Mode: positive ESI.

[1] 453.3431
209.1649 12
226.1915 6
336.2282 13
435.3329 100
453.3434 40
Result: [M+H]+ of C24H44N4O4; best candidate, uncertain: O=C1CCCCC(=O)NCCCCCCNC(=O)CCCCC(=O)NCCCCCCN1. Likely class: Lactams. Retention time: 34.6 min.
Peaks:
- 209.1649 C12H21N2O+
- 226.1915 C12H24N3O+
- 336.2282 C18H30N3O3+ (loss of C6H15NO)
- 435.3329 C24H43N4O3+ (loss of H2O)
- 453.3434 precursor
Possible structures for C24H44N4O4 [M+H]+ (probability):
- O=C1CCCCC(=O)NCCCCCCNC(=O)CCCCC(=O)NCCCCCCN1, p=0.64
- O=C1CCCCCNC(=O)CCCCCNC(=O)CCCCCNC(=O)CCCCCN1, p=0.08
- not listed, p=0.28

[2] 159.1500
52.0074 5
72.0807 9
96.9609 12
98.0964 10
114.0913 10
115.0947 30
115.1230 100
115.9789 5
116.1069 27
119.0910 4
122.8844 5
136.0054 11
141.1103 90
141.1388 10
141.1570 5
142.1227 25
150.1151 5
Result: Ion formula probably C8H19N2O+. The call may need more than this one scan. Retention time: 33.7 min.
Peaks:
- 72.0807 C4H10N+ (loss of C4H9NO)
- 98.0964 C6H12N+ (loss of C2H7NO)
- 114.0913 C6H12NO+ (loss of C2H7N)
- 115.1230 C6H15N2+ (loss of C2H4O)
- 116.1069 C6H14NO+ (loss of C2H5N)
- 141.1388 C8H17N2+ (loss of H2O)
- 142.1227 C8H16NO+ (loss of NH3)

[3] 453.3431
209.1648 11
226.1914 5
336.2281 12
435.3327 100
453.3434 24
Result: [M+H]+ of C24H44N4O4; best candidate, uncertain: O=C1CCCCC(=O)NCCCCCCNC(=O)CCCCC(=O)NCCCCCCN1. Likely class: Lactams. Retention time: 34.1 min.
Peaks:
- 209.1648 C12H21N2O+
- 226.1914 C12H24N3O+
- 336.2281 C18H30N3O3+ (loss of C6H15NO)
- 435.3327 C24H43N4O3+ (loss of H2O)
- 453.3434 precursor
Possible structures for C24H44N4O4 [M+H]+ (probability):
- O=C1CCCCC(=O)NCCCCCCNC(=O)CCCCC(=O)NCCCCCCN1, p=0.64
- O=C1CCCCCNC(=O)CCCCCNC(=O)CCCCCNC(=O)CCCCCN1, p=0.08
- not listed, p=0.28

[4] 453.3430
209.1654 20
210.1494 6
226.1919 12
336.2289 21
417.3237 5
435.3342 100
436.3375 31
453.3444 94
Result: [M+H]+ of C24H44N4O4; best candidate, uncertain: O=C1CCCCC(=O)NCCCCCCNC(=O)CCCCC(=O)NCCCCCCN1. Likely class: Lactams. Retention time: 36.5 min.
Peaks:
- 209.1654 C12H21N2O+
- 210.1494 C12H20NO2+
- 226.1919 C12H24N3O+
- 336.2289 C18H30N3O3+ (loss of C6H15NO)
- 417.3237 C24H41N4O2+ (loss of 2 H2O)
- 435.3342 C24H43N4O3+ (loss of H2O)
- 453.3444 precursor
Possible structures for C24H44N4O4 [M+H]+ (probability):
- O=C1CCCCC(=O)NCCCCCCNC(=O)CCCCC(=O)NCCCCCCN1, p=0.65
- O=C1CCCCCNC(=O)CCCCCNC(=O)CCCCCNC(=O)CCCCCN1, p=0.08
- not listed, p=0.27

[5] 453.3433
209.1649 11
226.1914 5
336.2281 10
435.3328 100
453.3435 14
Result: [M+H]+ of C24H44N4O4; best candidate, uncertain: O=C1CCCCC(=O)NCCCCCCNC(=O)CCCCC(=O)NCCCCCCN1. Likely class: Lactams. Retention time: 32.9 min.
Peaks:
- 209.1649 C12H21N2O+
- 226.1914 C12H24N3O+
- 336.2281 C18H30N3O3+ (loss of C6H15NO)
- 435.3328 C24H43N4O3+ (loss of H2O)
- 453.3435 precursor
Possible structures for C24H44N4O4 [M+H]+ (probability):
- O=C1CCCCC(=O)NCCCCCCNC(=O)CCCCC(=O)NCCCCCCN1, p=0.64
- O=C1CCCCCNC(=O)CCCCCNC(=O)CCCCCNC(=O)CCCCCN1, p=0.08
- not listed, p=0.28

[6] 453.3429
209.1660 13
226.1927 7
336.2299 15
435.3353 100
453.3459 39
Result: [M+H]+ of C24H44N4O4; best candidate, uncertain: O=C1CCCCC(=O)NCCCCCCNC(=O)CCCCC(=O)NCCCCCCN1. Likely class: Lactams. Retention time: 37.5 min.
Peaks:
- 209.1660 C12H21N2O+
- 435.3353 C24H43N4O3+ (loss of H2O)
- 453.3459 precursor
Possible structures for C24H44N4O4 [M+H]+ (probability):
- O=C1CCCCC(=O)NCCCCCCNC(=O)CCCCC(=O)NCCCCCCN1, p=0.65
- O=C1CCCCCNC(=O)CCCCCNC(=O)CCCCCNC(=O)CCCCCN1, p=0.08
- not listed, p=0.27

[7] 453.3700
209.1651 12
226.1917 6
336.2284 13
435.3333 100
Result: Tentative formulas, best first: C26H49N2O4+ 0.17. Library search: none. Retention time: 36.7 min.

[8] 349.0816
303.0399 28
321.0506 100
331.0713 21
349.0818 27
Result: Mass differences fit H2O to 331.0713, C2H4 to 321.0506, C2H6O to 303.0399. Tentative formulas, best first: C19H13N2O5+ 0.72; C17H18O6P+ 0.13; C11H17N4O7S+ 0.09. If right, neutral C19H12N2O5, [M+H]+. Assuming C19H13N2O5+: assigned ions: 331.0713 C19H11N2O4+, 321.0506 C17H9N2O5+. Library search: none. Retention time: 34.9 min.

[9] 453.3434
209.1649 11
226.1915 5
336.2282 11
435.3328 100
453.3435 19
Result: [M+H]+ of C24H44N4O4; best candidate, uncertain: O=C1CCCCC(=O)NCCCCCCNC(=O)CCCCC(=O)NCCCCCCN1. Likely class: Lactams. Retention time: 33.5 min.
Peaks:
- 209.1649 C12H21N2O+
- 226.1915 C12H24N3O+
- 336.2282 C18H30N3O3+ (loss of C6H15NO)
- 435.3328 C24H43N4O3+ (loss of H2O)
- 453.3435 precursor
Possible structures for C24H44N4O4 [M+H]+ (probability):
- O=C1CCCCC(=O)NCCCCCCNC(=O)CCCCC(=O)NCCCCCCN1, p=0.64
- O=C1CCCCCNC(=O)CCCCCNC(=O)CCCCCNC(=O)CCCCCN1, p=0.08
- not listed, p=0.28

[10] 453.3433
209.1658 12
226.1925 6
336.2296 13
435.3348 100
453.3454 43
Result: [M+H]+ of C24H44N4O4; best candidate, uncertain: O=C1CCCCC(=O)NCCCCCCNC(=O)CCCCC(=O)NCCCCCCN1. Likely class: Lactams. Retention time: 35.2 min.
Peaks:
- 209.1658 C12H21N2O+
- 435.3348 C24H43N4O3+ (loss of H2O)
- 453.3454 precursor
Possible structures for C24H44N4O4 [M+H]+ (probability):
- O=C1CCCCC(=O)NCCCCCCNC(=O)CCCCC(=O)NCCCCCCN1, p=0.64
- O=C1CCCCCNC(=O)CCCCCNC(=O)CCCCCNC(=O)CCCCCN1, p=0.08
- not listed, p=0.28

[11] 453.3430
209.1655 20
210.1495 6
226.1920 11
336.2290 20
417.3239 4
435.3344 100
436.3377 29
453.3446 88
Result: [M+H]+ of C24H44N4O4; best candidate, uncertain: O=C1CCCCC(=O)NCCCCCCNC(=O)CCCCC(=O)NCCCCCCN1. Likely class: Lactams. Retention time: 38.1 min.
Peaks:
- 209.1655 C12H21N2O+
- 210.1495 C12H20NO2+
- 226.1920 C12H24N3O+
- 336.2290 C18H30N3O3+ (loss of C6H15NO)
- 417.3239 C24H41N4O2+ (loss of 2 H2O)
- 435.3344 C24H43N4O3+ (loss of H2O)
- 453.3446 precursor
Possible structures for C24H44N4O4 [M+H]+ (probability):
- O=C1CCCCC(=O)NCCCCCCNC(=O)CCCCC(=O)NCCCCCCN1, p=0.65
- O=C1CCCCCNC(=O)CCCCCNC(=O)CCCCCNC(=O)CCCCCN1, p=0.08
- not listed, p=0.27

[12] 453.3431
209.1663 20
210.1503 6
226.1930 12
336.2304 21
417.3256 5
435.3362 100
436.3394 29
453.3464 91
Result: Ion formula C24H45N4O4+; adduct and structure open. Retention time: 37.0 min.

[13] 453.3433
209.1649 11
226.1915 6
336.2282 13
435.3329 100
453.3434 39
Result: [M+H]+ of C24H44N4O4; best candidate, uncertain: O=C1CCCCC(=O)NCCCCCCNC(=O)CCCCC(=O)NCCCCCCN1. Likely class: Lactams. Retention time: 35.8 min.
Peaks:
- 209.1649 C12H21N2O+
- 226.1915 C12H24N3O+
- 336.2282 C18H30N3O3+ (loss of C6H15NO)
- 435.3329 C24H43N4O3+ (loss of H2O)
- 453.3434 precursor
Possible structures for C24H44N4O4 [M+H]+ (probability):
- O=C1CCCCC(=O)NCCCCCCNC(=O)CCCCC(=O)NCCCCCCN1, p=0.64
- O=C1CCCCCNC(=O)CCCCCNC(=O)CCCCCNC(=O)CCCCCN1, p=0.08
- not listed, p=0.28

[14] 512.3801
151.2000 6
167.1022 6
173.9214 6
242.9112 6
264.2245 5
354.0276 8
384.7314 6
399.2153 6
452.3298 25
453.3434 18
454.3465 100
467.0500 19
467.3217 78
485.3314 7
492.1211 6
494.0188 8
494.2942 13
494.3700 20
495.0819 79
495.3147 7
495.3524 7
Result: Mass differences fit H2O to 494.3700, C2H7N to 467.3217. No formula scored well. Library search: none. Retention time: 36.7 min.

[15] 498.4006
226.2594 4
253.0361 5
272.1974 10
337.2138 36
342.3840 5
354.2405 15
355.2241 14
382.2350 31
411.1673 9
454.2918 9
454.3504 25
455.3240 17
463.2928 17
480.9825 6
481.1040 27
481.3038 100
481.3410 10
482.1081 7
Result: Ion formula probably C26H52N5O4+. This scan alone may not settle the call. Much of the strong signal is not assigned to this ion. Retention time: 37.9 min.

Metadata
Source given for the study: environmental samples
MS platform: LTQ Orbitrap Velos Pro
Sample: material: stream water; microcosm type: abiotic; setting: Laurel stream; health: hydraulic fracturing impacted; treatment: DBNPA biocide; time: day 21
Title: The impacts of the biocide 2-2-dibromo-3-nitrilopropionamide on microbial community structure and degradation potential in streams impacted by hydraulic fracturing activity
